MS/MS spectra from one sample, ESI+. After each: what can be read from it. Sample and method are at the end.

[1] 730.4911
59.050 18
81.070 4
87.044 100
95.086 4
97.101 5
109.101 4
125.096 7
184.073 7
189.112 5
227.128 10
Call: By mass alone: 87.044 C4H7O2+, 59.050 C3H7O+. Formula candidates: C42H68NO9+, score 0.11. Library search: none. Observed at 5.4 min.

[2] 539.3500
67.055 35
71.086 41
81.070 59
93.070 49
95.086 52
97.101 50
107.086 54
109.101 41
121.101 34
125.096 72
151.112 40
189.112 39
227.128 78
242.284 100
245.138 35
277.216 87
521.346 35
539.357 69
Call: By mass alone: 109.101 C8H13+, 107.086 C8H11+, 97.101 C7H13+, 95.086 C7H11+, 93.070 C7H9+, 81.070 C6H9+, 71.086 C5H11+, 67.055 C5H7+. Formula candidates: C29H51N2O5S+, score 0.35. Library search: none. Observed at 5.4 min.

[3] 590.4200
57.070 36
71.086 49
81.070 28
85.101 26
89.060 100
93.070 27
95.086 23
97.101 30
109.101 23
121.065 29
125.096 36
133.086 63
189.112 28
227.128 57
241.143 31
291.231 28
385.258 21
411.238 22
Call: By mass alone: 109.101 C8H13+, 97.101 C7H13+, 95.086 C7H11+, 93.070 C7H9+, 89.060 C4H9O2+, 85.101 C6H13+, 81.070 C6H9+, 71.086 C5H11+, 57.070 C4H9+. Possible markers: 89.060 (polyethylene glycol unit). No formula scored well. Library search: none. Observed at 5.4 min.

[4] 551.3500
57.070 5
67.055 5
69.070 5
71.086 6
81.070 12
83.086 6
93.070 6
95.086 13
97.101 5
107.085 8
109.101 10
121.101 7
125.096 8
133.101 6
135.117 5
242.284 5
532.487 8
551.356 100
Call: By mass alone: 135.117 C10H15+, 109.101 C8H13+, 107.085 C8H11+, 97.101 C7H13+, 95.086 C7H11+, 93.070 C7H9+, 83.086 C6H11+, 81.070 C6H9+, 71.086 C5H11+, 69.070 C5H9+, 67.055 C5H7+, 57.070 C4H9+. Formula candidates: C38H47O3+, score 0.18. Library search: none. Observed at 5.4 min.

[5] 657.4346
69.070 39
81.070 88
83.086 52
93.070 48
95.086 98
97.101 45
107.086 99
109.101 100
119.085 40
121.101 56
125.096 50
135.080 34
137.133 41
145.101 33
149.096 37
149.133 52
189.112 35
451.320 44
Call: By mass alone: 149.133 C11H17+, 145.101 C11H13+, 137.133 C10H17+, 119.085 C9H11+, 109.101 C8H13+, 107.086 C8H11+, 97.101 C7H13+, 95.086 C7H11+, 93.070 C7H9+, 83.086 C6H11+, 81.070 C6H9+, 69.070 C5H9+. Formula candidates: C39H61O8+, score 0.28. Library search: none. Observed at 5.4 min.

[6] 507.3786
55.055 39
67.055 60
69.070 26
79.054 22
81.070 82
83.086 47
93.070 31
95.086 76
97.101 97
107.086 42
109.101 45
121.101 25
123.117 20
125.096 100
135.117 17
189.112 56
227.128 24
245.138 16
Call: By mass alone: 135.117 C10H15+, 123.117 C9H15+, 109.101 C8H13+, 107.086 C8H11+, 97.101 C7H13+, 95.086 C7H11+, 93.070 C7H9+, 83.086 C6H11+, 81.070 C6H9+, 79.054 C6H7+, 69.070 C5H9+, 67.055 C5H7+, 55.055 C4H7+. Formula candidates: C29H51N2O5+, score 0.47; C27H56O6P+, score 0.15. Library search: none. Observed at 5.4 min.

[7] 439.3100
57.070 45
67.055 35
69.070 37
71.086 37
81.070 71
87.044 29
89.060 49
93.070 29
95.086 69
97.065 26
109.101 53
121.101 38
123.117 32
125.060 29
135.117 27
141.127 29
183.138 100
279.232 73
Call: By mass alone: 135.117 C10H15+, 123.117 C9H15+, 109.101 C8H13+, 95.086 C7H11+, 93.070 C7H9+, 89.060 C4H9O2+, 87.044 C4H7O2+, 81.070 C6H9+, 71.086 C5H11+, 69.070 C5H9+, 67.055 C5H7+, 57.070 C4H9+. Possible markers: 89.060 (polyethylene glycol unit). No formula scored well. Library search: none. Observed at 5.4 min.

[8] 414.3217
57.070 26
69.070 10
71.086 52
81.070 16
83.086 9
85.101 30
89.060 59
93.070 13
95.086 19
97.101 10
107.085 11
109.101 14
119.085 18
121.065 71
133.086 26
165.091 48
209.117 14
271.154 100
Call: Tentatively nonoxynol 4, CCCCCCCCCc1ccc(OCCOCCOCCOCCO)cc1 or a related isomer (C23H40O5, [M+NH4]+). Observed at 5.4 min.
Peak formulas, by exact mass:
  m/z 57.070 C4H9+
  m/z 69.070 C5H9+
  m/z 71.086 C5H11+
  m/z 81.070 C6H9+
  m/z 83.086 C6H11+
  m/z 85.101 C6H13+
  m/z 93.070 C7H9+
  m/z 95.086 C7H11+
  m/z 97.101 C7H13+
  m/z 107.085 C8H11+
  m/z 109.101 C8H13+
  m/z 119.085 C9H11+
  m/z 121.065 C8H9O+
  m/z 165.091 C10H13O2+
  m/z 209.117 C12H17O3+
  m/z 271.154 C14H23O5+
Structure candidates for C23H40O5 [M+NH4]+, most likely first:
  CCCCCCC(C)(C)c1ccc(OCCOCCOCCOCCO)cc1 0.30
  nonoxynol 4, CCCCCCCCCc1ccc(OCCOCCOCCOCCO)cc1 0.19
  something else 0.51

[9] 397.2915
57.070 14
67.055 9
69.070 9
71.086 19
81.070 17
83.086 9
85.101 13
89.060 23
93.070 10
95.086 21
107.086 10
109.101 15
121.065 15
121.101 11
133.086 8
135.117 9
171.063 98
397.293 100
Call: Ion C23H41O5+, likely [M+H]+ of C23H40O5; structure open. A better scan would help confirm this. Observed at 5.4 min.
Peak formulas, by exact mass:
  m/z 57.070 C4H9+
  m/z 67.055 C5H7+
  m/z 69.070 C5H9+
  m/z 71.086 C5H11+
  m/z 81.070 C6H9+
  m/z 83.086 C6H11+
  m/z 85.101 C6H13+
  m/z 93.070 C7H9+
  m/z 95.086 C7H11+
  m/z 107.086 C8H11+
  m/z 109.101 C8H13+
  m/z 121.065 C8H9O+
  m/z 135.117 C10H15+
  m/z 397.293 C23H41O5+ precursor
Structure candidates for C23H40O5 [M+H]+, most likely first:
  CCCCCCC(C)(C)c1ccc(OCCOCCOCCOCCO)cc1 0.14
  nonoxynol 4, CCCCCCCCCc1ccc(OCCOCCOCCOCCO)cc1 0.12
  something else 0.74

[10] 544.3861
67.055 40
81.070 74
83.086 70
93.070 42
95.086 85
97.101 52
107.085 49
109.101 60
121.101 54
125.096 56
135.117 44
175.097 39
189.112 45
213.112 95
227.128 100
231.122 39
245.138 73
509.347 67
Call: By mass alone: 135.117 C10H15+, 109.101 C8H13+, 107.085 C8H11+, 97.101 C7H13+, 95.086 C7H11+, 93.070 C7H9+, 83.086 C6H11+, 81.070 C6H9+, 67.055 C5H7+. Formula candidates: C29H54NO8+, score 0.21. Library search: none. Observed at 5.4 min.

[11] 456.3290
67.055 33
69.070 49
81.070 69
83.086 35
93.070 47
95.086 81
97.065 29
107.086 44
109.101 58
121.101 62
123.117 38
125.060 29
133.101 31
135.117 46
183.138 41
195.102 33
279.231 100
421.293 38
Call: Precursor loses H2O + NH3 to 421.293. By mass alone: 135.117 C10H15+, 123.117 C9H15+, 109.101 C8H13+, 107.086 C8H11+, 95.086 C7H11+, 93.070 C7H9+, 83.086 C6H11+, 81.070 C6H9+, 69.070 C5H9+, 67.055 C5H7+. Formula candidates: C25H46NO6+, score 0.33. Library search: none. Observed at 5.4 min.

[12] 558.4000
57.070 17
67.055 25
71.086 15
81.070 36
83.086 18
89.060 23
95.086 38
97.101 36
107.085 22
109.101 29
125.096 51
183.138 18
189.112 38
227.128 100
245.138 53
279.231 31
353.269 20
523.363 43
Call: Ion formula probably C30H56NO8+. Observed at 5.4 min.
Peak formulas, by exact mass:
  m/z 57.070 C4H9+
  m/z 67.055 C5H7+
  m/z 71.086 C5H11+
  m/z 81.070 C6H9+
  m/z 83.086 C6H11+
  m/z 95.086 C7H11+
  m/z 97.101 C7H13+
  m/z 107.085 C8H11+
  m/z 109.101 C8H13+
  m/z 183.138 C11H19O2+
  m/z 189.112 C9H17O4+
  m/z 227.128 C12H19O4+
  m/z 245.138 C12H21O5+
  m/z 279.231 C18H31O2+
  m/z 353.269 C21H37O4+
  m/z 523.363 C30H51O7+ loss of H2O + NH3

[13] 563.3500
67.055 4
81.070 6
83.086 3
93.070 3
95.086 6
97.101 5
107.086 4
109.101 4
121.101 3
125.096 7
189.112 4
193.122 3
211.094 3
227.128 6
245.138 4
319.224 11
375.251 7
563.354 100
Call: By mass alone: 109.101 C8H13+, 107.086 C8H11+, 97.101 C7H13+, 95.086 C7H11+, 93.070 C7H9+, 83.086 C6H11+, 81.070 C6H9+, 67.055 C5H7+. No formula scored well. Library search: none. Observed at 5.4 min.

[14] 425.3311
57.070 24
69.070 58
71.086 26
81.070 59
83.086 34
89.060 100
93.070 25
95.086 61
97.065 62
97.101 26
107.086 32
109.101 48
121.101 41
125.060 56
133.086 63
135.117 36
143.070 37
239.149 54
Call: By mass alone: 135.117 C10H15+, 109.101 C8H13+, 107.086 C8H11+, 97.101 C7H13+, 95.086 C7H11+, 93.070 C7H9+, 89.060 C4H9O2+, 83.086 C6H11+, 81.070 C6H9+, 71.086 C5H11+, 69.070 C5H9+, 57.070 C4H9+. Possible markers: 89.060 (polyethylene glycol unit). No formula scored well. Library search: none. Observed at 5.5 min.

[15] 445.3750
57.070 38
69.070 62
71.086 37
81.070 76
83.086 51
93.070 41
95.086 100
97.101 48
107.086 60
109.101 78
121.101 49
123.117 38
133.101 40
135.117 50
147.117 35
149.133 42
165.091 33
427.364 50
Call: Precursor loses H2O to 427.364. By mass alone: 149.133 C11H17+, 147.117 C11H15+, 135.117 C10H15+, 123.117 C9H15+, 109.101 C8H13+, 107.086 C8H11+, 97.101 C7H13+, 95.086 C7H11+, 93.070 C7H9+, 83.086 C6H11+, 81.070 C6H9+, 71.086 C5H11+, 69.070 C5H9+, 57.070 C4H9+. No formula scored well. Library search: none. Observed at 5.5 min.

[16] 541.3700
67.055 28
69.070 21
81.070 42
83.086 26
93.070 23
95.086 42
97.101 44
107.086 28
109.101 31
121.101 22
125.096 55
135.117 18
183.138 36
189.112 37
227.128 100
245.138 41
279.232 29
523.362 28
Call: Ion formula probably C30H53O8+. Observed at 5.5 min.
Peak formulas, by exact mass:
  m/z 67.055 C5H7+
  m/z 69.070 C5H9+
  m/z 81.070 C6H9+
  m/z 83.086 C6H11+
  m/z 93.070 C7H9+
  m/z 95.086 C7H11+
  m/z 97.101 C7H13+
  m/z 107.086 C8H11+
  m/z 109.101 C8H13+
  m/z 135.117 C10H15+
  m/z 183.138 C11H19O2+
  m/z 189.112 C9H17O4+
  m/z 227.128 C12H19O4+
  m/z 245.138 C12H21O5+
  m/z 279.232 C18H31O2+
  m/z 523.362 C30H51O7+ loss of H2O

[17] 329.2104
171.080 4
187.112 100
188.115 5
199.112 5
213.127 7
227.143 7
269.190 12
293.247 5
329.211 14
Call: Tentatively methyl 7-oxodehydroabietate, COC(=O)C1(C)CCCC2(C)c3ccc(C(C)C)cc3C(=O)CC12 or a related isomer (C21H28O3, [M+H]+). Class: Prenol lipids. Observed at 5.5 min.
Peak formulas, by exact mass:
  m/z 171.080 C12H11O+
  m/z 187.112 C13H15O+
  m/z 199.112 C14H15O+
  m/z 213.127 C15H17O+
  m/z 227.143 C16H19O+
  m/z 269.190 C19H25O+ loss of C2H4O2
  m/z 329.211 C21H29O3+ precursor
Structure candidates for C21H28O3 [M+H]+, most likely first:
  methyl 7-oxodehydroabietate, COC(=O)C1(C)CCCC2(C)c3ccc(C(C)C)cc3C(=O)CC12 0.36
  COC(=O)C1(C)CCCC2(C)c3cc(O)c(C(C)C)cc3C=CC12 0.06
  C=C(C)c1cc(O)cc2c1CCC1C(C)(C(=O)OC)CCCC21C 0.05
  something else 0.53

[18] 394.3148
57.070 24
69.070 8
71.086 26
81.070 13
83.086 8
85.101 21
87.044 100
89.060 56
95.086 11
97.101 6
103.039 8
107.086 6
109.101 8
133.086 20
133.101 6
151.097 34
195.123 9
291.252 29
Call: Ion formula probably C20H44NO6+. Observed at 5.5 min.
Peak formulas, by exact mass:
  m/z 57.070 C4H9+
  m/z 69.070 C5H9+
  m/z 71.086 C5H11+
  m/z 81.070 C6H9+
  m/z 83.086 C6H11+
  m/z 85.101 C6H13+
  m/z 87.044 C4H7O2+
  m/z 89.060 C4H9O2+
  m/z 95.086 C7H11+
  m/z 97.101 C7H13+
  m/z 103.039 C4H7O3+
  m/z 107.086 C8H11+
  m/z 109.101 C8H13+
  m/z 151.097 C6H15O4+
  m/z 195.123 C8H19O5+
  m/z 291.252 C16H35O4+
Structure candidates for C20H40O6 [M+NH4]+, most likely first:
  methyl 3-[2-[2-(2-decoxyethoxy)ethoxy]ethoxy]propanoate, CCCCCCCCCCOCCOCCOCCOCCC(=O)OC 0.27
  4-[2-[2-(2-decoxyethoxy)ethoxy]ethoxy]butanoic acid, CCCCCCCCCCOCCOCCOCCOCCCC(=O)O 0.03
  something else 0.70

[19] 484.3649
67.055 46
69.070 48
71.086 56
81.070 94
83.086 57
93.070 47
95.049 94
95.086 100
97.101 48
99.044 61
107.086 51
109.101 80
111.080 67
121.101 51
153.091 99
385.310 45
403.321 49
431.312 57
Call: By mass alone: 109.101 C8H13+, 107.086 C8H11+, 97.101 C7H13+, 95.086 C7H11+, 93.070 C7H9+, 83.086 C6H11+, 81.070 C6H9+, 71.086 C5H11+, 69.070 C5H9+, 67.055 C5H7+. Formula candidates: C27H50NO6+, score 0.39. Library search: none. Observed at 5.5 min.

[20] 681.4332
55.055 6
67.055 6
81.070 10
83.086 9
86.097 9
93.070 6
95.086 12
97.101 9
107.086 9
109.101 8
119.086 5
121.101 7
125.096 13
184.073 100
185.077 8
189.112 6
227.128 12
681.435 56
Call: By mass alone: 119.086 C9H11+, 109.101 C8H13+, 107.086 C8H11+, 97.101 C7H13+, 95.086 C7H11+, 93.070 C7H9+, 86.097 C5H12N+, 83.086 C6H11+, 81.070 C6H9+, 67.055 C5H7+, 55.055 C4H7+. No formula scored well. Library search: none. Observed at 5.5 min.

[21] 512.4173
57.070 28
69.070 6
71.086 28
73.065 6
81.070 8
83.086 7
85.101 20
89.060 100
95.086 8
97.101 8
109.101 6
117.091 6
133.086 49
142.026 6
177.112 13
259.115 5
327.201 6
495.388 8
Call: Tentatively Dodecylheptaglycol, CCCCCCCCCCCCOCCOCCOCCOCCOCCOCCOCCO or a related isomer (C26H54O8, [M+NH4]+). Class: Organooxygen compounds. Observed at 5.5 min.
Peak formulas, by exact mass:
  m/z 57.070 C4H9+
  m/z 69.070 C5H9+
  m/z 71.086 C5H11+
  m/z 73.065 C4H9O+
  m/z 81.070 C6H9+
  m/z 83.086 C6H11+
  m/z 85.101 C6H13+
  m/z 89.060 C4H9O2+
  m/z 95.086 C7H11+
  m/z 97.101 C7H13+
  m/z 109.101 C8H13+
  m/z 117.091 C6H13O2+
  m/z 177.112 C8H17O4+
  m/z 327.201 C14H31O8+
  m/z 495.388 C26H55O8+ loss of NH3
Structure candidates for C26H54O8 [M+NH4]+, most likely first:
  Dodecylheptaglycol, CCCCCCCCCCCCOCCOCCOCCOCCOCCOCCOCCO 0.51
  something else 0.49

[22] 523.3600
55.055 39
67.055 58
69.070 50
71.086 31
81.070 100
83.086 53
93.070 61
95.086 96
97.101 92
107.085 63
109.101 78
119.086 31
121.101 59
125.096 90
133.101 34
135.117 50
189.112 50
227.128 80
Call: By mass alone: 135.117 C10H15+, 119.086 C9H11+, 109.101 C8H13+, 107.085 C8H11+, 97.101 C7H13+, 95.086 C7H11+, 93.070 C7H9+, 83.086 C6H11+, 81.070 C6H9+, 71.086 C5H11+, 69.070 C5H9+, 67.055 C5H7+, 55.055 C4H7+. Formula candidates: C30H51O7+, score 0.28. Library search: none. Observed at 5.5 min.

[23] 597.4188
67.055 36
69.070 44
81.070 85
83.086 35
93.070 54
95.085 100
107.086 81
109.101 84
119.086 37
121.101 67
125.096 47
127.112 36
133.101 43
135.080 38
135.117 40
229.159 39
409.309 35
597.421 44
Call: Formula candidates: C30H61O11+, score 0.81; C31H57N4O7+, score 0.11. Top candidate: [M+H]+ of C30H60O11. If C30H61O11+: assigned ions: 229.159 C16H21O+, 135.117 C10H15+, 135.080 C9H11O+, 127.112 C8H15O+, 119.086 C9H11+, 109.101 C8H13+, 107.086 C8H11+, 95.085 C7H11+, 93.070 C7H9+, 83.086 C6H11+, 81.070 C6H9+, 69.070 C5H9+, 67.055 C5H7+. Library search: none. Observed at 5.5 min.

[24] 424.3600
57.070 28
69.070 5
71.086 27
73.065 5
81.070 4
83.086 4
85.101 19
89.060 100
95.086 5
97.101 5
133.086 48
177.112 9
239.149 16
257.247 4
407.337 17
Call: Tentatively Laureth-5, CCCCCCCCCCCCOCCOCCOCCOCCOCCO or a related isomer (C22H46O6, [M+NH4]+). Class: Organooxygen compounds. Observed at 5.5 min.
Peak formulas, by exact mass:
  m/z 57.070 C4H9+
  m/z 69.070 C5H9+
  m/z 71.086 C5H11+
  m/z 73.065 C4H9O+
  m/z 81.070 C6H9+
  m/z 83.086 C6H11+
  m/z 85.101 C6H13+
  m/z 95.086 C7H11+
  m/z 97.101 C7H13+
  m/z 239.149 C10H23O6+
  m/z 407.337 C22H47O6+ loss of NH3
Structure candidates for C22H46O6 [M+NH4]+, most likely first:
  Laureth-5, CCCCCCCCCCCCOCCOCCOCCOCCOCCO 0.69
  CCCCCC(C)CCCCCOCCOCCOCCOCCOCCO 0.07
  CCCCCCCCC(C)CCOCCOCCOCCOCCOCCO 0.06
  CCCCCCC(C)CCCCOCCOCCOCCOCCOCCO 0.03
  something else 0.15

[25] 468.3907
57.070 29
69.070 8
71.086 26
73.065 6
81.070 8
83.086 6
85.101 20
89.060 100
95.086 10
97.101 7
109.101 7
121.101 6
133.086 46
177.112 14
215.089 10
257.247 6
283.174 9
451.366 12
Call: Tentatively Hexaethylene glycol monododecyl ether, CCCCCCCCCCCCOCCOCCOCCOCCOCCOCCO or a related isomer (C24H50O7, [M+NH4]+). Class: Organooxygen compounds. Observed at 5.5 min.
Peak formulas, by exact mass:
  m/z 57.070 C4H9+
  m/z 69.070 C5H9+
  m/z 71.086 C5H11+
  m/z 73.065 C4H9O+
  m/z 81.070 C6H9+
  m/z 83.086 C6H11+
  m/z 85.101 C6H13+
  m/z 95.086 C7H11+
  m/z 97.101 C7H13+
  m/z 109.101 C8H13+
  m/z 257.247 C16H33O2+
  m/z 283.174 C12H27O7+
  m/z 451.366 C24H51O7+ loss of NH3
Structure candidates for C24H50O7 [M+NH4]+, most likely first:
  Hexaethylene glycol monododecyl ether, CCCCCCCCCCCCOCCOCCOCCOCCOCCOCCO 0.55
  something else 0.45

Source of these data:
Species: Homo sapiens
Instrument: Q Exactive
Sample metadata: material: anal region; clinical group: healthy; extract: ethanol-water (9:1); method: C18 positive ESI, Q Exactive
Dataset: Amerindians UrbanizationGradient
